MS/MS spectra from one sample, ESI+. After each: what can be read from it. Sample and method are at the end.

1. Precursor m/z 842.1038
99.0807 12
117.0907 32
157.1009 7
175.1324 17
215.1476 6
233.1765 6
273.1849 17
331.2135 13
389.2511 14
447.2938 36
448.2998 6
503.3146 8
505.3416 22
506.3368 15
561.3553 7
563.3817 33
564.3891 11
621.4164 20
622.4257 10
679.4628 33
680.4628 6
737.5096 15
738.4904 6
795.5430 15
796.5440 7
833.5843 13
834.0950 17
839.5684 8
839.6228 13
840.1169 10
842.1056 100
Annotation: Small ions: 157.1009 C12H13+, 99.0807 C6H11O+. It comes off at 8.9 min.

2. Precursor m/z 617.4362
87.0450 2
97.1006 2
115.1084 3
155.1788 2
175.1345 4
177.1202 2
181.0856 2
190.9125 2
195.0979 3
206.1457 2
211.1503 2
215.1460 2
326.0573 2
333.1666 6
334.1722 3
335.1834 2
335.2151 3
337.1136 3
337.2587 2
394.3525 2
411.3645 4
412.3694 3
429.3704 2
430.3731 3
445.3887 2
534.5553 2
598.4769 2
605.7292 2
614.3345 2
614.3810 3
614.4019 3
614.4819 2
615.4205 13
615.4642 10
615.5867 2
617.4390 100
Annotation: Best ion formula, uncertain: C35H62NaO7+. A better scan would help confirm this. It comes off at 8.8 min.

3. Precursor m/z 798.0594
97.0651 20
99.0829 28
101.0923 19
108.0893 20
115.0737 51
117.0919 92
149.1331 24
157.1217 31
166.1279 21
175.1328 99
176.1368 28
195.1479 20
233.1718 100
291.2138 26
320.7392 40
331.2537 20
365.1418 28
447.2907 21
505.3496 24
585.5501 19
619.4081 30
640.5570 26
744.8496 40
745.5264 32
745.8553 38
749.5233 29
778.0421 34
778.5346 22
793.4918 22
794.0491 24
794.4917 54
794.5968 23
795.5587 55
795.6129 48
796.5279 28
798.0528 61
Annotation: Small ions: 149.1331 C11H17+, 97.0651 C6H9O+. It comes off at 8.8 min.

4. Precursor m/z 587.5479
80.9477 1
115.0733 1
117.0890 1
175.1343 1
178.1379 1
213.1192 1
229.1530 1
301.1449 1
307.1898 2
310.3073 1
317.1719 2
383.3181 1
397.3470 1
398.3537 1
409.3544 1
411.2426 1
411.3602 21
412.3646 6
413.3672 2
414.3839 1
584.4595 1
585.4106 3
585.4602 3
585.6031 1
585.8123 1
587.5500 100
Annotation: Best ion formula, uncertain: C36H72N2NaO2+. Another ion of the same compound would help confirm this. It comes off at 9.0 min.

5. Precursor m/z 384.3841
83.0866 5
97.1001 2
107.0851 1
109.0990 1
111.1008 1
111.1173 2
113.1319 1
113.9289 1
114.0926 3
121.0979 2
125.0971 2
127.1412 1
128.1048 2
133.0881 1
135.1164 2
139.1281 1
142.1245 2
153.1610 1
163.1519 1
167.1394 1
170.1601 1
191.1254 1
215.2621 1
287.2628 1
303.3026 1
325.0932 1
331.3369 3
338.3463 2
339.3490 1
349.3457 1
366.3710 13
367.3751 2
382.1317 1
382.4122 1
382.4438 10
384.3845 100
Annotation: Composition C24H50NO2+; not identified further. It comes off at 8.9 min.

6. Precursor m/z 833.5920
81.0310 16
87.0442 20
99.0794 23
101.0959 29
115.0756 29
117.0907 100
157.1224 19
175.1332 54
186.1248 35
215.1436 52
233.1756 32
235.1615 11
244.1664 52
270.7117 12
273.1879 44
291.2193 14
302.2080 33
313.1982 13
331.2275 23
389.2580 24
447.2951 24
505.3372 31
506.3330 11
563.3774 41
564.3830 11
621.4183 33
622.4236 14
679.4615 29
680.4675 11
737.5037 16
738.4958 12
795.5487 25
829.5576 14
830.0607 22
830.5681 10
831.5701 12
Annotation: Small ions: 157.1224 C9H17O2+, 115.0756 C6H11O2+, 87.0442 C4H7O2+. It comes off at 8.9 min.

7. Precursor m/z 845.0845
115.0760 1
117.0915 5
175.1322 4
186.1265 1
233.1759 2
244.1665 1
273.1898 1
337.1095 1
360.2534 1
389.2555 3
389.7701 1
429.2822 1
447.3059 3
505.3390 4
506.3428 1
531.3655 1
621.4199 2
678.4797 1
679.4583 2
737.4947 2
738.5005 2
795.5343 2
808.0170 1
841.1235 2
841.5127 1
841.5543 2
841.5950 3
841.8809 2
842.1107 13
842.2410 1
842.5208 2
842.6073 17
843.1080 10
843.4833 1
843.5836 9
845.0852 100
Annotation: Small ions: 117.0915 C6H13O2+, 115.0760 C6H11O2+. It comes off at 8.9 min.

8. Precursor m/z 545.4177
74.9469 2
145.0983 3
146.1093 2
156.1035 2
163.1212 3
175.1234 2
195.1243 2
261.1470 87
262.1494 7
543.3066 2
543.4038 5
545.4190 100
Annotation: Ion C32H58NaO5+, likely [M+Na]+ of C32H58O5; structure open. It comes off at 8.9 min.
Candidates for C32H58O5 [M+Na]+, with the chance of each: CCCCCCCCCCCCCCCCCC(=O)OC1CCC(C)C23OC(C)C(CC(O)C12C)C3O (in silico), p=0.04; CCCCCCCCCCCCCCCCCC(=O)OC1CCC(O)C2CC(=O)OC(C)CCCCC12 (in silico), p=0.03; CCCCCCCCCCCCCCCCCOC1OC2OC3(C)CCC4C(C)CCC(C1C)C24OO3 (in silico), p=0.03; not listed, p=0.90

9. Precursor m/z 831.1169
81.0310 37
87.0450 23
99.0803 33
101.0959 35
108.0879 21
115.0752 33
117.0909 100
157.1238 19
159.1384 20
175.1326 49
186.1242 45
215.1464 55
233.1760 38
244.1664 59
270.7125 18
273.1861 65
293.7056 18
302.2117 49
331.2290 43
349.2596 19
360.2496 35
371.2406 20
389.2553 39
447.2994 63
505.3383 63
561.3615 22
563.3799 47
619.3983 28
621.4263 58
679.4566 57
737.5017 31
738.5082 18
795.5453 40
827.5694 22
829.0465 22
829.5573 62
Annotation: Small ions: 159.1384 C9H19O2+, 117.0909 C6H13O2+. It comes off at 9.0 min.

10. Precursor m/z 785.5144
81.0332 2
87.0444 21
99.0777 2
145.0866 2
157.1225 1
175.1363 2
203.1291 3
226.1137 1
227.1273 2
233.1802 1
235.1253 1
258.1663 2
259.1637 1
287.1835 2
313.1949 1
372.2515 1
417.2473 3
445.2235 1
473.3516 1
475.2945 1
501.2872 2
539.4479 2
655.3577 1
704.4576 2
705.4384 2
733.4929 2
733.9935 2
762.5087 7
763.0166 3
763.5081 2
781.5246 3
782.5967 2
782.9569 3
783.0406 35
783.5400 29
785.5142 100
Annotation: Small ions: 145.0866 C7H13O3+, 87.0444 C4H7O2+. It comes off at 8.9 min.

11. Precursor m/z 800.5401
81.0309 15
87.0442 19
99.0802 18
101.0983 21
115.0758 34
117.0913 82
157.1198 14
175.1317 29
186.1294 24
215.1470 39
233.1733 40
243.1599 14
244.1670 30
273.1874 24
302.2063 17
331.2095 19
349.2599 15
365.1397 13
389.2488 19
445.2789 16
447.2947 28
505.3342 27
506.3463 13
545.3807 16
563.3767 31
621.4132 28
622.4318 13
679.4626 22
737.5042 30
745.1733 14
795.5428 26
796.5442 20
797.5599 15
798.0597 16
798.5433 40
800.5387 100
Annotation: Best ion formula, uncertain: C43H79NO10P+. A better scan would help confirm this. It comes off at 8.8 min.

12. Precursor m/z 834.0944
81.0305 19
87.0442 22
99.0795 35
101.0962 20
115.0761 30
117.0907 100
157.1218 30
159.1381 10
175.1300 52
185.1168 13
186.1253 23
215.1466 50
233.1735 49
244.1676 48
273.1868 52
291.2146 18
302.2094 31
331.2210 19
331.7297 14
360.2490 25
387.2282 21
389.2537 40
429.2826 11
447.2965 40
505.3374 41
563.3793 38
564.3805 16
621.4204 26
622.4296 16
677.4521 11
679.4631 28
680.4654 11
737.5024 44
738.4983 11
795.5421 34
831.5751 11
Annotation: Small ions: 159.1381 C9H19O2+, 115.0761 C6H11O2+, 101.0962 C6H13O+, 87.0442 C4H7O2+. It comes off at 8.9 min.

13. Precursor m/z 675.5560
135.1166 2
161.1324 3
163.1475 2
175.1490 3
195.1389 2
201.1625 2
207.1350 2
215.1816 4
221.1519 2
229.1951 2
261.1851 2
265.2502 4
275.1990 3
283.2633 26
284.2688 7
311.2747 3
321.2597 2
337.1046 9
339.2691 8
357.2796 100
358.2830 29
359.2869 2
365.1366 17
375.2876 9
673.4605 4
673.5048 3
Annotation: Ion C42H75O6+, likely [M+H]+ of C42H74O6; structure open. Class: Steroids and steroid derivatives. It comes off at 8.9 min.
Peaks: 283.2633: C18H35O2+; 339.2691: C24H35O+; 357.2796: C24H37O2+; 375.2876: C24H39O3+
Candidates for C42H74O6 [M+H]+, with the chance of each: CCCCCCC(O)CCCCCCCCCCC(=O)OC1CCC2(C)C(CCC3C2CC(O)C2(C)C(C(C)CCC(=O)O)CCC32)C1 (in silico), p=0.08; CCCCCCC(O)CCCCCCCCCCC(=O)OC1CCC2(C)C(C1)CC(O)C1C2CCC2(C)C(C(C)CCC(=O)O)CCC12 (in silico), p=0.06; not listed, p=0.86

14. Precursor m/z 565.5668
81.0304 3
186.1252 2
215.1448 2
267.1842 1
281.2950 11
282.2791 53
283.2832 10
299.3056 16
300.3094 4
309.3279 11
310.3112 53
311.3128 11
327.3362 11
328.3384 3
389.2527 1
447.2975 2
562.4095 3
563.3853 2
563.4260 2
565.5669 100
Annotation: Likely N-[2-(hexadecanoylamino)ethyl]octadecanamide, CCCCCCCCCCCCCCCCCC(=O)NCCNC(=O)CCCCCCCCCCCCCCC or a close isomer (C36H72N2O2, [M+H]+). It comes off at 8.9 min.
Peaks: 281.2950: C18H37N2+; 282.2791: C18H36NO+; 299.3056: C18H39N2O+; 310.3112: C20H40NO+; 327.3362: C20H43N2O+; 565.5669: C36H73N2O2+ (precursor)
Candidates for C36H72N2O2 [M+H]+, with the chance of each: N-[2-(hexadecanoylamino)ethyl]octadecanamide, CCCCCCCCCCCCCCCCCC(=O)NCCNC(=O)CCCCCCCCCCCCCCC, p=0.72; not listed, p=0.28

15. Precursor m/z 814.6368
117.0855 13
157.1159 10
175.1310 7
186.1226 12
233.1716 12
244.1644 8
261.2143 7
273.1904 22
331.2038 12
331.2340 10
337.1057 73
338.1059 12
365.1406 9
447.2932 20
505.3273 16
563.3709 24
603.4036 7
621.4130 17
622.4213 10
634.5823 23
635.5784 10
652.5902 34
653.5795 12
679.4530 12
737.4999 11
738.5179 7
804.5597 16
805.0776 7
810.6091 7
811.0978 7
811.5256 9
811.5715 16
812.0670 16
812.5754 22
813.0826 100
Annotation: Best ion formula, uncertain: C46H88NO10+. A better scan would help confirm this. It comes off at 8.8 min.

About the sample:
Species: Homo sapiens
Mass spectrometer: maXis
Sample: material: feces
Project: Danone fermentation study
Keywords: fecal, fermentation, fermented foods
